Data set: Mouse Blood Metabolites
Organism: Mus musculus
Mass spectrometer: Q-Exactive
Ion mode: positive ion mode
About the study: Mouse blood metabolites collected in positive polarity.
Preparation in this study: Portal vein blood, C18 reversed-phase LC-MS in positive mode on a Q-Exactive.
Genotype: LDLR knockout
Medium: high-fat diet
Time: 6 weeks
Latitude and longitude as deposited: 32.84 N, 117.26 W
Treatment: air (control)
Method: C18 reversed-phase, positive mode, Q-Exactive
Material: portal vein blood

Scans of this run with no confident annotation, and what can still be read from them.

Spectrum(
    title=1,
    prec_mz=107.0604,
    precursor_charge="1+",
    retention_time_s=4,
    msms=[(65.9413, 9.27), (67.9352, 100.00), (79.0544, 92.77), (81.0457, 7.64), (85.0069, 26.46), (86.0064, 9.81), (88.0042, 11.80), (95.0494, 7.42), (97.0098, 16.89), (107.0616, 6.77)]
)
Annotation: Ion formula probably C6H7N2+. Some main peaks are unassigned, so the spectrum may be mixed.

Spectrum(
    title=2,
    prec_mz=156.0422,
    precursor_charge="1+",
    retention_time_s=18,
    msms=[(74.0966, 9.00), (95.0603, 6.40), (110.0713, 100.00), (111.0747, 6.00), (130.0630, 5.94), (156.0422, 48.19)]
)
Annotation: No confident formula. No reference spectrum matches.

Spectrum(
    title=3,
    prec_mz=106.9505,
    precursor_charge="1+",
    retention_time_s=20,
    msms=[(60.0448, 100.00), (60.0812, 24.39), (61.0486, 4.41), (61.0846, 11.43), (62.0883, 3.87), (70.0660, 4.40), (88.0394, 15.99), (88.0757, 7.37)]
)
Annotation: No confident formula. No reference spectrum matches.

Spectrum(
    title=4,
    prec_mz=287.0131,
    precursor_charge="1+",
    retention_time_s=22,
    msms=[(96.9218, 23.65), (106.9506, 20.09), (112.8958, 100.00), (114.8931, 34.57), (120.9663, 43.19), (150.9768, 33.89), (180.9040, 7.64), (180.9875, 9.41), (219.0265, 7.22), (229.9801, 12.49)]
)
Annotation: Likely inorganic or metal-containing ion.

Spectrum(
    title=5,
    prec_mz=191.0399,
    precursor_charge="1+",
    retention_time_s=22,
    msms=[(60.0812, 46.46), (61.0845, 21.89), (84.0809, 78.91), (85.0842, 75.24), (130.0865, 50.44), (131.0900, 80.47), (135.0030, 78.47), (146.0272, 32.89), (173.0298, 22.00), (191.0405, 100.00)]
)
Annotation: Mass differences fit H2O to 173.0298. No confident formula. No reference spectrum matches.

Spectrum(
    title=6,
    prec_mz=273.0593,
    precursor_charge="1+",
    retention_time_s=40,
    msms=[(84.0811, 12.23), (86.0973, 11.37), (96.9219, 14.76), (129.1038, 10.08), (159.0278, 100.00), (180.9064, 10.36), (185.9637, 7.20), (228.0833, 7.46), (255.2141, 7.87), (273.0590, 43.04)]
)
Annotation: No confident formula. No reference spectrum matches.

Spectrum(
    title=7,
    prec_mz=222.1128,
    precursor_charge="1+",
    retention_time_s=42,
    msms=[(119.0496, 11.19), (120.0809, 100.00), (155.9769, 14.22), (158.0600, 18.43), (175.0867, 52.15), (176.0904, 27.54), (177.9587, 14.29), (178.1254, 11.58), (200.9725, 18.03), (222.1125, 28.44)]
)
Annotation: C12H16NO3+; most likely C12H15NO3 as [M+H]+. No structure assigned.

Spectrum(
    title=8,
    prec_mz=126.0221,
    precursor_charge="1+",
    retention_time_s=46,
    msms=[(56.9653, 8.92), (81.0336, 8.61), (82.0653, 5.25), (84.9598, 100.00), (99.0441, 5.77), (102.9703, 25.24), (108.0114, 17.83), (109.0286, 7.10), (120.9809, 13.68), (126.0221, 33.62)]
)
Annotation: Ion formula C2H8NO3S+; adduct and structure open. Some main peaks are unassigned, so the spectrum may be mixed.

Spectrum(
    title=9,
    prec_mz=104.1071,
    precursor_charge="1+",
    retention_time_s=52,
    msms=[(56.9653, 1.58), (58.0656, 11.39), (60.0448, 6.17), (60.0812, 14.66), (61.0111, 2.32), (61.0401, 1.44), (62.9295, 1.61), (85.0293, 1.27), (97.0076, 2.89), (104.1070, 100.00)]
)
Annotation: Ion formula probably C5H14NO+.
Annotated peaks: 58.0656 = C3H8N+ (C2H6O lost) | 60.0448 = C2H6NO+ (C3H8 lost) | 60.0812 = C3H10N+ (C2H4O lost) | 104.1070 = C5H14NO+ (precursor)

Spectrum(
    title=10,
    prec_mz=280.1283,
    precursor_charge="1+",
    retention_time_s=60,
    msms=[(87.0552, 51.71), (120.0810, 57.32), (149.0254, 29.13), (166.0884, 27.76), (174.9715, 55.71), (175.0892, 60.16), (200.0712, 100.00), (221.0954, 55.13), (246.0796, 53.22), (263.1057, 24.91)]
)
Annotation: [M+H]+ of C13H17N3O4; probably asparaginyl-phenylalanine, NC(=O)CC(N)C(=O)NC(Cc1ccccc1)C(=O)O or a near isomer.

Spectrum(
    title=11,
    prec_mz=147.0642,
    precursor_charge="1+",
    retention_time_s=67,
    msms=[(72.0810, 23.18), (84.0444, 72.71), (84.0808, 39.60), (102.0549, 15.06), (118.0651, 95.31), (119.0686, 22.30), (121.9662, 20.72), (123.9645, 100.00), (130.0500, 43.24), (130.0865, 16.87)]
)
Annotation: Low-mass fragments fit 102.0549 C4H8NO2+, 84.0808 C5H10N+, 84.0444 C4H6NO+. No confident formula. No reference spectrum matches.

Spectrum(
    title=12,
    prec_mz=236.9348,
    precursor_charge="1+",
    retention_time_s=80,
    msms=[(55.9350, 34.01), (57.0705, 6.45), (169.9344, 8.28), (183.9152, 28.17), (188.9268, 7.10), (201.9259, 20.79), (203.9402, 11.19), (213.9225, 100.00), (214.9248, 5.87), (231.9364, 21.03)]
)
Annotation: Likely inorganic or metal-containing ion.

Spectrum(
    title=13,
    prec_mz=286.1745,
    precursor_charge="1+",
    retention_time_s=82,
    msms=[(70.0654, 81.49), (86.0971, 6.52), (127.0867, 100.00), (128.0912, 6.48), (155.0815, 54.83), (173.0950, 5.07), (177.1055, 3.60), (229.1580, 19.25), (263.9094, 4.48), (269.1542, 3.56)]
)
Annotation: C13H24N3O4+; most likely C13H23N3O4 as [M+H]+. No structure assigned. A better scan would help confirm this.
Annotated peaks: 70.0654 = C4H8N+ | 86.0971 = C5H12N+ | 127.0867 = C6H11N2O+ (C7H13NO3 lost) | 155.0815 = C7H11N2O2+ (C6H13NO2 lost)

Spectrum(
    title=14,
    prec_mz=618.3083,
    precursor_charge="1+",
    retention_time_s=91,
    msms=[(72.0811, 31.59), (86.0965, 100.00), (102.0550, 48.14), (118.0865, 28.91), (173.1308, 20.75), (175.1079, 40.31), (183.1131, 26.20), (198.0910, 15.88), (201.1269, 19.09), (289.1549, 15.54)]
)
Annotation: C25H44N7O11+; most likely C25H43N7O11 as [M+H]+. No structure assigned.
Annotated peaks: 72.0811 = C4H10N+ | 86.0965 = C5H12N+ | 102.0550 = C4H8NO2+ | 118.0865 = C5H12NO2+ | 175.1079 = C7H15N2O3+ | 183.1131 = C9H15N2O2+ | 198.0910 = C13H12NO+ | 201.1269 = C14H17O+ | 289.1549 = C16H21N2O3+

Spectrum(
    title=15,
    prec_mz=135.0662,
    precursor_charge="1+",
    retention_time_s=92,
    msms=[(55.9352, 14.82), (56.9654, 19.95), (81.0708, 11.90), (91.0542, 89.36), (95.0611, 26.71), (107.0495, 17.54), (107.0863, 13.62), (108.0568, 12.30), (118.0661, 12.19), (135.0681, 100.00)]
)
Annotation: Ion formula probably C6H7N4+. A better scan would help confirm this.
